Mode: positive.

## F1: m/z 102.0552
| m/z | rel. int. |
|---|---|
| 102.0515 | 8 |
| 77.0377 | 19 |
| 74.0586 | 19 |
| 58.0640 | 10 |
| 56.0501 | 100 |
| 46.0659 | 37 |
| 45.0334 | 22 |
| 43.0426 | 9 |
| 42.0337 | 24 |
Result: Likely formula C4H7NO2 ([M+H]+, ion C4H8NO2+). Estimated probability 0.88. RT = 868 s.
Chance of each structure for C4H7NO2 [M+H]+: 10% 3-(dimethylamino)oxiran-2-one, CN(C)C1OC1=O; 7% 1-methylaziridine-2-carboxylic acid, CN1CC1C(=O)O; 83% something else
Peaks: 42.0337 C2H4N+; 45.0334 C2H5O+; 46.0659 C2H8N+; 56.0501 C3H6N+

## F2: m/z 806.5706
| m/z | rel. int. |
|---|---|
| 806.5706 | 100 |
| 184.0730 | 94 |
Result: Probably PC 38:6, C46H80NO8P, as [M+H]+. This scan alone may not settle the call. Estimated probability 0.71. RT = 69 s.
Peaks: 184.0730 C5H15NO4P+; 806.5706 C46H81NO8P+ (precursor)

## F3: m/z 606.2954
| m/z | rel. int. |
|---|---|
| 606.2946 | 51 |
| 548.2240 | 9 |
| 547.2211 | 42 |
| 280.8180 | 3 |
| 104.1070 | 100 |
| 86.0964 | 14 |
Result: A weak lead: LPC 22:6, C30H50NO7P, [M+K]+. This ion alone may not settle the call. Estimated probability 0.61. RT = 720 s.
Peaks: 86.0964 C5H12N+; 104.1070 C5H14NO+; 547.2211 C27H41KO7P+; 606.2946 C30H50KNO7P+ (precursor)

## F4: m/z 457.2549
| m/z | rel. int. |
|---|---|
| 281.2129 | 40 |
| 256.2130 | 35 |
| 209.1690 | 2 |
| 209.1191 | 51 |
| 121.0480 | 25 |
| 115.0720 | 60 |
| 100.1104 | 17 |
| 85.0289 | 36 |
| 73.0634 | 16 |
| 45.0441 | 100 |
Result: Fragments with one fitting formula: 85.0289 C4H5O2+. No confident formula. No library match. RT = 33 s

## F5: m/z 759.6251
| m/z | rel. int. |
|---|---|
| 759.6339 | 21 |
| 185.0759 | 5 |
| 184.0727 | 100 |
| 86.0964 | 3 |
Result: Best ion formula, uncertain: C43H86N2O6P+. What was isolated is the M+2 isotope of that ion. Estimated probability 0.51. RT = 364 s

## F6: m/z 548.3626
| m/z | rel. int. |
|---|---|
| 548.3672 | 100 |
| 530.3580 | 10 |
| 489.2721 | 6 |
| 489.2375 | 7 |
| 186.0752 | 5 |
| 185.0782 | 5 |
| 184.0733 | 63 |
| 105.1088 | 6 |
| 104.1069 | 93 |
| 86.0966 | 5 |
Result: Fragments with one fitting formula: 104.1069 C5H14NO+, 86.0966 C5H12N+. Commonly read as 104.1069 (choline), though other structures fit. No confident formula. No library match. RT = 734 s

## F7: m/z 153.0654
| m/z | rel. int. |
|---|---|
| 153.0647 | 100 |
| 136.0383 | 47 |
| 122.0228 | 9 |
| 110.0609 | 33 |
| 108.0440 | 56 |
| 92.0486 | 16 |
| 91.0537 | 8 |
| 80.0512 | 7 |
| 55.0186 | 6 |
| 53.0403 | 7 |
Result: [M+H]+ of C7H8N2O2, probably N1-Methyl-2-pyridone-5-carboxamide, Cn1cc(C(N)=O)ccc1=O. Class: Pyridines and derivatives. Estimated probability 0.81. RT = 122 s.
Chance of each structure for C7H8N2O2 [M+H]+: 81% N1-Methyl-2-pyridone-5-carboxamide, Cn1cc(C(N)=O)ccc1=O; 19% something else
Peaks: 55.0186 C3H3O+; 92.0486 C6H6N+; 108.0440 C6H6NO+; 110.0609 C6H8NO+; 122.0228 C6H4NO2+; 136.0383 C7H6NO2+; 153.0647 C7H9N2O2+ (precursor)

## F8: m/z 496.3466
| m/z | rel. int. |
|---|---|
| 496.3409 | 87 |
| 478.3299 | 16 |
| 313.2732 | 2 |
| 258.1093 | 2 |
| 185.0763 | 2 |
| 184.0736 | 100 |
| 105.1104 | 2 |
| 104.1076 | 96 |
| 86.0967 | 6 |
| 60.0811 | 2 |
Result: Fragments with one fitting formula: 104.1076 C5H14NO+, 86.0967 C5H12N+. Commonly read as 104.1076 (choline), though other structures fit. Formula candidates: C24H50NO9+ (score 0.27, explains 73%). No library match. RT = 766 s

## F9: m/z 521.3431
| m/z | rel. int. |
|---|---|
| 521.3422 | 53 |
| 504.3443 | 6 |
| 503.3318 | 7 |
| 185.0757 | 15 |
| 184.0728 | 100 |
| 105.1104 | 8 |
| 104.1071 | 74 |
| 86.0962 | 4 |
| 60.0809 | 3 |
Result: A weak lead: LPC 18:2, C26H50NO7P, [M+H]+. What was isolated is the M+1 isotope of that ion. Estimated probability 0.63. RT = 464 s

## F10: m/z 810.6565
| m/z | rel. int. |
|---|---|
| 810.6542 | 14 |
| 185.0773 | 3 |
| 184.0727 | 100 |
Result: A weak lead: SM 42:4;O2, C47H89N2O6P, [M+H]+. What was isolated is the M+1 isotope of that ion. Estimated probability 0.67. RT = 600 s

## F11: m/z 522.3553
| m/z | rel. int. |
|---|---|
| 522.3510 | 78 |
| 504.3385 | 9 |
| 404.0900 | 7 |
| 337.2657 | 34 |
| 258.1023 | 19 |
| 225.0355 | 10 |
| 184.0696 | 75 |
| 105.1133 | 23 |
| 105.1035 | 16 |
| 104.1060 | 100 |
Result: Fragments with one fitting formula: 105.1133 C3H13N4+, 104.1060 C5H14NO+. Commonly read as 104.1060 (choline), though other structures fit. No confident formula. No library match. RT = 823 s

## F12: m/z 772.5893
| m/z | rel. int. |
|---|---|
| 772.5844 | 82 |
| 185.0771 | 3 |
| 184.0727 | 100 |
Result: Likely formula C43H82NO8P ([M+H]+, ion C43H83NO8P+). This scan alone may not settle the call. Estimated probability 0.74. RT = 265 s.
Peaks: 184.0727 C5H15NO4P+; 772.5844 C43H83NO8P+ (precursor)

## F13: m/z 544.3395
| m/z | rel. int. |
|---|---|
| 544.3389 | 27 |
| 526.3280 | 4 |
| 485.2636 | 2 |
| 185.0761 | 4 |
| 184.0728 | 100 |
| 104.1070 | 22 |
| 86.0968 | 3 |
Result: Probably LPC 20:4, C28H50NO7P, as [M+H]+. Estimated probability 0.90. RT = 621 s.
Peaks: 104.1070 C5H14NO+; 184.0728 C5H15NO4P+; 526.3280 C28H49NO6P+; 544.3389 C28H51NO7P+ (precursor)

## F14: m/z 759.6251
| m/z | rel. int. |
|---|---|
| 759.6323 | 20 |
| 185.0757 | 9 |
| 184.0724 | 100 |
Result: Probably SM 38:2;O2, C43H85N2O6P, as [M+H]+. What was isolated is the M+2 isotope of that ion. Estimated probability 0.76. RT = 435 s

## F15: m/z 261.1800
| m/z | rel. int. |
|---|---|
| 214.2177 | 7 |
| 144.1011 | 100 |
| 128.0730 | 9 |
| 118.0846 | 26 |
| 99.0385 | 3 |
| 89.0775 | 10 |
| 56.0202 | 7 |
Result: Best ion formula, uncertain: C12H25N2O4+. This scan alone may not settle the call. Estimated probability 0.56. RT = 928 s.
Peaks: 144.1011 C7H14NO2+

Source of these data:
Source: Homo sapiens
Acquired on: 6545 Q-TOF LC/MS
Dose: 8 uL injection
Data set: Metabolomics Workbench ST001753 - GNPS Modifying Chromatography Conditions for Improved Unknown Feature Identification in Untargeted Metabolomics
Keywords: GNPS
